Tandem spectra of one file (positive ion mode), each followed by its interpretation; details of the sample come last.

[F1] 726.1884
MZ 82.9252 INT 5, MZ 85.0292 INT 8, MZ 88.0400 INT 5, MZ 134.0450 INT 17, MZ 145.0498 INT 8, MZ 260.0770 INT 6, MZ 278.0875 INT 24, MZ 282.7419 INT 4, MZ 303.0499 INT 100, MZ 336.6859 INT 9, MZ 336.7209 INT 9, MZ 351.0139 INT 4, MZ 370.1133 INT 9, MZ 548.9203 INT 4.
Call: Ion C31H36NO19+, likely [M+H]+ of C31H35NO19; structure open. Class: Flavonoids. Confidence 0.82. RT = 252 s.
Annotated peaks: 370.1133: C16H20NO9+; 303.0499: C15H11O7+; 278.0875: C10H16NO8+; 260.0770: C10H14NO7+; 145.0498: C6H9O4+; 134.0450: C4H8NO4+; 88.0400: C3H6NO2+; 85.0292: C4H5O2+

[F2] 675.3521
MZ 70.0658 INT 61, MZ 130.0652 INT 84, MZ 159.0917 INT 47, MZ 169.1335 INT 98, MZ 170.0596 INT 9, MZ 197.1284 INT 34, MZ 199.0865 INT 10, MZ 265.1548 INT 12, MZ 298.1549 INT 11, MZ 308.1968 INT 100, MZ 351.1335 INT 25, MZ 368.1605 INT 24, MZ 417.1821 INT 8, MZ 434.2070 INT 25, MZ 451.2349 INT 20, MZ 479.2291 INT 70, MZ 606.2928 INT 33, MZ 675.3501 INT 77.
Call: Fragments with one fitting formula: 159.0917 C10H11N2+, 130.0652 C9H8N+, 70.0658 C4H8N+. Often a marker: 159.0917 (tryptophan immonium), 130.0652 (indole methylene), 70.0658 (proline immonium); isomers are possible. Formula: undetermined. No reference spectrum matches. RT = 305 s

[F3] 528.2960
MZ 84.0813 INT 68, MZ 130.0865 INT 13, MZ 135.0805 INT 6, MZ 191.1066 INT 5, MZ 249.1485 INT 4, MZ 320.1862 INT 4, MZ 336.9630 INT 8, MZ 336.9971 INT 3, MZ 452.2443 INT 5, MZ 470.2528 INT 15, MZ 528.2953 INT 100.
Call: Candidate ion formulas, none certain: C30H42NO7+ 0.76. Under C30H42NO7+: fragments: 470.2528 C27H36NO6+, 452.2443 C27H34NO5+, 320.1862 C18H26NO4+, 249.1485 C15H21O3+, 191.1066 C12H15O2+, 135.0805 C9H11O+, 130.0865 C6H12NO2+, 84.0813 C5H10N+. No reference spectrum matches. RT = 405 s

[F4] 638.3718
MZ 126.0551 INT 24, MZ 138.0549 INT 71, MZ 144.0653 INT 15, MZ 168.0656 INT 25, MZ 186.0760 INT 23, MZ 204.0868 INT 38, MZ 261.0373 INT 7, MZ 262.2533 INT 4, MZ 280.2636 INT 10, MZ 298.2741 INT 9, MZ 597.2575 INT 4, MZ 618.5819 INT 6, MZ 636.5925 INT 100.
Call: Fragments with one fitting formula: 144.0653 C6H10NO3+, 126.0551 C6H8NO2+. Formula: undetermined. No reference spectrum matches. RT = 509 s

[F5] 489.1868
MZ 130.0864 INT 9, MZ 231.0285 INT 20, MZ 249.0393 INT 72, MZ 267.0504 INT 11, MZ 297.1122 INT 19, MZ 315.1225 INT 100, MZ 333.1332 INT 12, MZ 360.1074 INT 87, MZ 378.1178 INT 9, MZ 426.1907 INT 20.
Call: Candidate ion formulas, none certain: C24H29N2O9+ 0.67. Under C24H29N2O9+: assigned ions: 378.1178 C18H20NO8+, 360.1074 C18H18NO7+, 333.1332 C18H21O6+, 315.1225 C18H19O5+, 297.1122 C18H17O4+, 267.0504 C12H11O7+, 249.0393 C12H9O6+, 231.0285 C12H7O5+, 130.0864 C6H12NO2+. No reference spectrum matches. RT = 114 s

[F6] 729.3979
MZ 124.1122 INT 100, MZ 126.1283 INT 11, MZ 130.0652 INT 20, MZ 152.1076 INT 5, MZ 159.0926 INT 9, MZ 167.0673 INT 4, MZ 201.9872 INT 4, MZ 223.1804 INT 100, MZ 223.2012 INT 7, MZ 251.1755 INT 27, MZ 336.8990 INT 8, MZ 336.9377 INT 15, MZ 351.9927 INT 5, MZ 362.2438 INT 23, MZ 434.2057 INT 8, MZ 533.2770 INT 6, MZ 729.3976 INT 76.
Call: Fragments with one fitting formula: 152.1076 C9H14NO+, 130.0652 C9H8N+, 126.1283 C8H16N+, 124.1122 C8H14N+. Often a marker: 130.0652 (indole methylene); isomers are possible. Formula: undetermined. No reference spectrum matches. RT = 388 s

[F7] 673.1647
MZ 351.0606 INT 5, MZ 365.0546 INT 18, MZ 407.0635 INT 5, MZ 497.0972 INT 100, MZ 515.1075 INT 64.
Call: Best ion formula, uncertain: C28H33O19+. This scan alone may not settle the call. Confidence 0.66. RT = 222 s.
Annotated peaks: 497.0972: C14H25O19+

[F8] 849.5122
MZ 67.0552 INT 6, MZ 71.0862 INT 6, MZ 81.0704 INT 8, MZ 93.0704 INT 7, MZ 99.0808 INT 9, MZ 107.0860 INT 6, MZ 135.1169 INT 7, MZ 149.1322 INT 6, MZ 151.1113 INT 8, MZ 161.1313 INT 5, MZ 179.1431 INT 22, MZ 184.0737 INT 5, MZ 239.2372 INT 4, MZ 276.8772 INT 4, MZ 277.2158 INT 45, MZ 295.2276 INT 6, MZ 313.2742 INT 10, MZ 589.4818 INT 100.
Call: Probably PI 34:3;O, C43H77O14P, as [M+H]+. Confidence 0.74. RT = 441 s.
Annotated peaks: 589.4818: C37H65O5+; 313.2742: C19H37O3+; 295.2276: C18H31O3+; 277.2158: C18H29O2+; 239.2372: C16H31O+; 179.1431: C12H19O+; 151.1113: C10H15O+; 149.1322: C11H17+; 135.1169: C10H15+; 107.0860: C8H11+; 99.0808: C6H11O+; 93.0704: C7H9+; 81.0704: C6H9+; 71.0862: C5H11+; 67.0552: C5H7+

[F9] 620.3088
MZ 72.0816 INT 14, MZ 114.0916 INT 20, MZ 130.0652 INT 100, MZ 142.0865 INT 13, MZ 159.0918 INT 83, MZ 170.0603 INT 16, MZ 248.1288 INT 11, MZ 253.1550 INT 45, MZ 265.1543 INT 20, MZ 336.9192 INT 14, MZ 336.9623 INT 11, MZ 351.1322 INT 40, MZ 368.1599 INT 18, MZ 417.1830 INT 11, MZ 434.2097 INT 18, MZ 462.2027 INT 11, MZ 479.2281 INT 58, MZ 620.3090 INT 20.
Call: Best ion formula, uncertain: C33H42N5O7+. Confidence 0.55. RT = 374 s.
Annotated peaks: 620.3090: C33H42N5O7+ precursor; 479.2281: C26H31N4O5+; 462.2027: C26H28N3O5+; 417.1830: C25H25N2O4+; 368.1599: C20H22N3O4+; 265.1543: C14H21N2O3+; 253.1550: C13H21N2O3+; 248.1288: C14H18NO3+; 170.0603: C11H8NO+; 159.0918: C10H11N2+; 142.0865: C7H12NO2+; 130.0652: C9H8N+; 114.0916: C6H12NO+; 72.0816: C4H10N+

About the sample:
Organism: Caesalpinia
Mass spectrometer: Orbitrap Fusion
Study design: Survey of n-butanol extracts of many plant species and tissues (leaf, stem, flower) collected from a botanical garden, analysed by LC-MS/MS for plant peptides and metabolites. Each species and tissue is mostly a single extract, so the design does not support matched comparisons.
Setting: botanical garden, adult live plants
Data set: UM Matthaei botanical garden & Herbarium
